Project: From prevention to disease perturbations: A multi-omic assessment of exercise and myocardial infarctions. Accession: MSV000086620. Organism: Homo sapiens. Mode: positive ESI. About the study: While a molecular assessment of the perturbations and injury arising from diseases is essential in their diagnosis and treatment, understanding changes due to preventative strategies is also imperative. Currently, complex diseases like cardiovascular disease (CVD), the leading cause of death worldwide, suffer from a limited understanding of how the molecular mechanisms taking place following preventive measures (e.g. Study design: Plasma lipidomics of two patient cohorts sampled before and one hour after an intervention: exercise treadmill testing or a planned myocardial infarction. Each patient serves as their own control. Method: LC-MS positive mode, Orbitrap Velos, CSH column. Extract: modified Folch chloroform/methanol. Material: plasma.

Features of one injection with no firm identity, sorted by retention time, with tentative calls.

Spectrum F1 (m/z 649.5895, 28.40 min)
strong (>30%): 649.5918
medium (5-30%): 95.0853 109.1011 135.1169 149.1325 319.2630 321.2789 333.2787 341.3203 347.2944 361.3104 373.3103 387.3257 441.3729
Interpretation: Tentative composition C45H77O2+.
Annotated peaks: 95.0853 C7H11+; 109.1011 C8H13+; 135.1169 C10H15+; 149.1325 C11H17+; 319.2630 C21H35O2+; 321.2789 C21H37O2+; 333.2787 C22H37O2+; 341.3203 C25H41+; 347.2944 C23H39O2+; 361.3104 C24H41O2+; 373.3103 C25H41O2+; 387.3257 C26H43O2+; 441.3729 C30H49O2+; 649.5918 C45H77O2+ (precursor)

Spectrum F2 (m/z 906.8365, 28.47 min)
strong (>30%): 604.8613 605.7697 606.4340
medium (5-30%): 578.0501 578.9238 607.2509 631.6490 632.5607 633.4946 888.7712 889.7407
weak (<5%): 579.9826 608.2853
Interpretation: Tentative composition C57H110NO6+. The selected precursor is its M+2 isotope peak.

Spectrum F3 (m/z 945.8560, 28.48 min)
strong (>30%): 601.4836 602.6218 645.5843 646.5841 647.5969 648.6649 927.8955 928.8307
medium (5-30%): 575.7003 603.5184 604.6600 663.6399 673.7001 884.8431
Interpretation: Tentative composition C59H113N2O6+. Another ion of the same compound would help confirm this.
Annotated peaks: 602.6218 C41H80NO+; 647.5969 C42H79O4+; 648.6649 C43H86NO2+; 663.6399 C42H83N2O3+; 884.8431 C58H110NO4+ (loss of CH3NO2); 928.8307 C59H110NO6+ (loss of NH3)

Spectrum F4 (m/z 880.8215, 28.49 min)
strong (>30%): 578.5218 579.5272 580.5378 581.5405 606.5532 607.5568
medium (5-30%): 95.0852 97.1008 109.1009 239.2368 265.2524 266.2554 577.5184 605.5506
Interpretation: Composition C55H108NO6+; not identified further. The selected precursor is its M+2 isotope peak.

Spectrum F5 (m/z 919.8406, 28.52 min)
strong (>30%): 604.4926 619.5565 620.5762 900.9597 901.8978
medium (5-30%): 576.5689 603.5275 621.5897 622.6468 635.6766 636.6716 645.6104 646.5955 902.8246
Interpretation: Tentative composition C57H111N2O6+. Another ion of the same compound would help confirm this.

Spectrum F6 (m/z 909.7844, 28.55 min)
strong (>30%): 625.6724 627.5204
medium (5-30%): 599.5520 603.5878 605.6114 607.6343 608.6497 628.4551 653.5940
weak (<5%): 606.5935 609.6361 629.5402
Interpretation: Composition C57H106NaO6+; not identified further. A better scan would help confirm this.

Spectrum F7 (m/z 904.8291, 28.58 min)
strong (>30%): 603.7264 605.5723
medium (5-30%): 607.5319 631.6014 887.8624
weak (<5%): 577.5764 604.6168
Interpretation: Tentative composition C57H110NO6+.
Annotated peaks: 631.6014 C42H79O3+

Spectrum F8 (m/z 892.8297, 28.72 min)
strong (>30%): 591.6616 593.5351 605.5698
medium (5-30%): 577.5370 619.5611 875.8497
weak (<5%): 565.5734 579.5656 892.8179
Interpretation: Tentative composition C56H110NO6+.
